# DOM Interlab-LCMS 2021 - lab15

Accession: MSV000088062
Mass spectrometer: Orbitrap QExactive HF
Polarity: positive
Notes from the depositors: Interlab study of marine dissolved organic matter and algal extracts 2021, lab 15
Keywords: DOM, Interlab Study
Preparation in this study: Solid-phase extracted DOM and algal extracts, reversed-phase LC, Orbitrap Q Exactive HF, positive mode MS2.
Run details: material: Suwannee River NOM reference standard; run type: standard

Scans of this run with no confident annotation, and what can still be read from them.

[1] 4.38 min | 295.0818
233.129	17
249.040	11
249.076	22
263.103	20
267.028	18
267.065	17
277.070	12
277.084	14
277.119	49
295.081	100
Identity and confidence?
Ion formula probably C14H15O7+.

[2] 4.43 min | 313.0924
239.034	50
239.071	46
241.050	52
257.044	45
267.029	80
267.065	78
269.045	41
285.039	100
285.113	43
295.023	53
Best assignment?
Ion formula probably C14H17O8+. Another ion of the same compound would help confirm this.

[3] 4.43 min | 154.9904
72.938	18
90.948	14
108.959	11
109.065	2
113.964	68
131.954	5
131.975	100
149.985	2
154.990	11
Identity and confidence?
Reads as inorganic or metal-containing ion.

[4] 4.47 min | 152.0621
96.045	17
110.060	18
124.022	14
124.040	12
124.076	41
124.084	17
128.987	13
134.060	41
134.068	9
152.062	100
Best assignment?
Not annotated.

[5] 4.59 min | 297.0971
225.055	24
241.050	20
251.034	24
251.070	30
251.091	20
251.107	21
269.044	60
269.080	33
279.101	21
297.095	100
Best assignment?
Unassigned.

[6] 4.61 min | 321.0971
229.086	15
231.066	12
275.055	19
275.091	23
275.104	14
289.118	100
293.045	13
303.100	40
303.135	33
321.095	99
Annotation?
Ion formula probably C16H17O7+.

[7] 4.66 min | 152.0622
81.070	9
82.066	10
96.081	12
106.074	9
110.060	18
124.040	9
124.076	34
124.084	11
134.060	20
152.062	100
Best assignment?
Not annotated.

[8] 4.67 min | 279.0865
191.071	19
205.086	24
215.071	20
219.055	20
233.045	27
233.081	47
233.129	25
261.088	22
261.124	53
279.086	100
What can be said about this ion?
Composition C14H15O6+; not identified further.
Assigned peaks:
  279.086: C14H15O6+ precursor
  233.081: C13H13O4+ loss of CH2O2
  233.045: C12H9O5+ loss of C2H6O
  215.071: C13H11O3+ loss of CH2O2 + H2O
  205.086: C12H13O3+ loss of C2H2O3
  191.071: C11H11O3+ loss of C3H4O3

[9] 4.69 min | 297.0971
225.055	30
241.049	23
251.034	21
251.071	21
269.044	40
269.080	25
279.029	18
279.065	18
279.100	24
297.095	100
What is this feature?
Unassigned.

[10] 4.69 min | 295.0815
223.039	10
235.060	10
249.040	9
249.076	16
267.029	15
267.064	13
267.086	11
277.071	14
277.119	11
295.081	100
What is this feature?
Losses from the precursor: C2H4O2 to 235.060.

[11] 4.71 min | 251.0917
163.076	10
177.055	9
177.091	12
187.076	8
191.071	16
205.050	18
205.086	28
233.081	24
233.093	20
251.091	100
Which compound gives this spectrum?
Tentatively Citrinin, CC1=C2C(=COC(C)C2C)C(=O)C(C(=O)O)=C1O or a related isomer (C13H14O5, [M+H]+).
Chance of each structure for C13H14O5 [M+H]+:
  Citrinin, CC1=C2C(=COC(C)C2C)C(=O)C(C(=O)O)=C1O, p=0.13
  none of these, p=0.87
Assigned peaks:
  251.091: C13H15O5+ precursor
  233.081: C13H13O4+ loss of H2O
  205.086: C12H13O3+ loss of CH2O2
  205.050: C11H9O4+ loss of C2H6O
  191.071: C11H11O3+ loss of C2H4O2
  187.076: C12H11O2+ loss of CH2O2 + H2O
  177.091: C11H13O2+ loss of C2H2O3
  177.055: C10H9O3+ loss of C3H6O2
  163.076: C10H11O2+ loss of C3H4O3

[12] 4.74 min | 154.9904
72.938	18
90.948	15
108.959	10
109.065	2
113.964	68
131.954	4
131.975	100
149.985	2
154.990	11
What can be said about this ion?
Reads as inorganic or metal-containing ion.

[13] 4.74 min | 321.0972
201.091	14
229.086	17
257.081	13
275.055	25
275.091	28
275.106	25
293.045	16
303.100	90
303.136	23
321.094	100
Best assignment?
Composition C16H17O7+; not identified further.

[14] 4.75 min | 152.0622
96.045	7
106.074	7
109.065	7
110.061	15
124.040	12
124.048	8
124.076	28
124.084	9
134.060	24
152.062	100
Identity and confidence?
Unassigned.

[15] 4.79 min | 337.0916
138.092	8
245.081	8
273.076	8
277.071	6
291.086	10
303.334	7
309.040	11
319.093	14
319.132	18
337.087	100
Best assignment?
Losses from the precursor: C2H4O2 to 277.071, CH2O2 + H2O to 273.076.

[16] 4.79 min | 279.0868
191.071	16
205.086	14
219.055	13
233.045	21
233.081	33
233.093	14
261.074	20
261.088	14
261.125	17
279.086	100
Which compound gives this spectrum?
Losses from the precursor: C2H6O to 233.045, C2H2O3 to 205.086.

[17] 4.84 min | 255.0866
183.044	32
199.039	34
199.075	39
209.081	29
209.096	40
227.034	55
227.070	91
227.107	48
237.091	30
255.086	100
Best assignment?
Losses from the precursor: CH2O2 to 209.081.

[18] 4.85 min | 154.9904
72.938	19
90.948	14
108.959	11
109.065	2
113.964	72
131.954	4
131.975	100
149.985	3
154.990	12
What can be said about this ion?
Reads as inorganic or metal-containing ion.

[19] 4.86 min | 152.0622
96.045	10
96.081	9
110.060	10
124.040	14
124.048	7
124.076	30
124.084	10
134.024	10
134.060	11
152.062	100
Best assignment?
No annotation.

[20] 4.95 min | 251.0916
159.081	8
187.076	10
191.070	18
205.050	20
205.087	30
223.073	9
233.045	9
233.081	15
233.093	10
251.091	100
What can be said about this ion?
Tentatively Citrinin, CC1=C2C(=COC(C)C2C)C(=O)C(C(=O)O)=C1O or a related isomer (C13H14O5, [M+H]+).
Chance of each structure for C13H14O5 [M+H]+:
  Citrinin, CC1=C2C(=COC(C)C2C)C(=O)C(C(=O)O)=C1O, p=0.13
  none of these, p=0.87
Assigned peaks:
  251.091: C13H15O5+ precursor
  205.087: C12H13O3+ loss of CH2O2
  205.050: C11H9O4+ loss of C2H6O
  191.070: C11H11O3+ loss of C2H4O2
  187.076: C12H11O2+ loss of CH2O2 + H2O
  159.081: C11H11O+ loss of C2H4O4

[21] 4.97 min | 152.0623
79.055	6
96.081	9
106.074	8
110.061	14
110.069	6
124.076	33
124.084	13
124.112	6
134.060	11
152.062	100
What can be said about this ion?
No confident match or formula.

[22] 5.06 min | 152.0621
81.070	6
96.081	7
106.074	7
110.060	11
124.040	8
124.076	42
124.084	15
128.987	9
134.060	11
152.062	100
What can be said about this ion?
Unassigned.

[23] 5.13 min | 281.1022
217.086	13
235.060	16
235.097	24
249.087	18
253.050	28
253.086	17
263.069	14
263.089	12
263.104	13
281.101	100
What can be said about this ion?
Losses from the precursor: CH2O2 to 235.097, CH2O2 + H2O to 217.086.

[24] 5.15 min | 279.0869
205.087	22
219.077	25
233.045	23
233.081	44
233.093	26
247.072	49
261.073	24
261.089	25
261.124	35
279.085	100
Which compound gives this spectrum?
Composition C14H15O6+; not identified further.

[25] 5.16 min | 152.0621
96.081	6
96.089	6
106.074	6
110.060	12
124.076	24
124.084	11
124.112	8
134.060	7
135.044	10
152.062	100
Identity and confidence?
No confident match or formula.

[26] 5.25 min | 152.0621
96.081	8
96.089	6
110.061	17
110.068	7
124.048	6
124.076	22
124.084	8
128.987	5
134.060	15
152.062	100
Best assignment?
No confident match or formula.

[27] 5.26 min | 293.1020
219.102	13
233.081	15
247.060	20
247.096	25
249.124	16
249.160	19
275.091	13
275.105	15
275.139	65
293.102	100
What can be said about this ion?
Composition C15H17O6+; not identified further.

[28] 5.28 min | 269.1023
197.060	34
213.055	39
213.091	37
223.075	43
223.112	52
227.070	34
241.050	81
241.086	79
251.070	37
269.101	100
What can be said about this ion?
Composition C13H17O6+; not identified further. Another ion of the same compound would help confirm this.

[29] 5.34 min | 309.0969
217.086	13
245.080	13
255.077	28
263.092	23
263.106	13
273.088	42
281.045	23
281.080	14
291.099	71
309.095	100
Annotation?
Losses from the precursor: CH2O2 to 263.092.

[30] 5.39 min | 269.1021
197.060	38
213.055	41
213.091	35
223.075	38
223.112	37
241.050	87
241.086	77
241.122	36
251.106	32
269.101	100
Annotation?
Composition C13H17O6+; not identified further. Another ion of the same compound would help confirm this.

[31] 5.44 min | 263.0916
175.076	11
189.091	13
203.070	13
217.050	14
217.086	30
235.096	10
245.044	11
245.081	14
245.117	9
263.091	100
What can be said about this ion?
Losses from the precursor: CH2O2 to 217.086, C2H6O to 217.050, C2H4O2 to 203.070, C2H2O3 to 189.091.

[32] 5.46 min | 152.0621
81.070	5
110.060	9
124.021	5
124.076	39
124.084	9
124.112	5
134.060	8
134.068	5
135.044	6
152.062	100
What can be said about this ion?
No annotation.

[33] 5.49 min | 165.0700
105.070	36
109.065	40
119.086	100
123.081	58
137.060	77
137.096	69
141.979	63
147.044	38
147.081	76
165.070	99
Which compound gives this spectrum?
No confident match or formula.

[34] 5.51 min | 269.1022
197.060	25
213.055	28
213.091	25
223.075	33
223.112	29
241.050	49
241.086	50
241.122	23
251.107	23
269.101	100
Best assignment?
Composition C13H17O6+; not identified further. Another ion of the same compound would help confirm this.
